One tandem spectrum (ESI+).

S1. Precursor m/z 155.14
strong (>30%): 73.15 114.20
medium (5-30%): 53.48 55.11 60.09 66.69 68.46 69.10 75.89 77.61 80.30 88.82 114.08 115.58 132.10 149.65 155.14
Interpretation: Best ion formula, uncertain: C10H19O+. The call may need more than this one scan. Observed at 676 s.

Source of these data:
Listed for the study as a whole: Synechococcus, environmental samples
MS platform: Orbitrap ID-X
Material: algal extract
Extract: PPL solid-phase extraction
Method: Orbitrap ID-X, positive mode, MS2
Data set: DOM Interlab-LCMS 2021 - lab13
Repository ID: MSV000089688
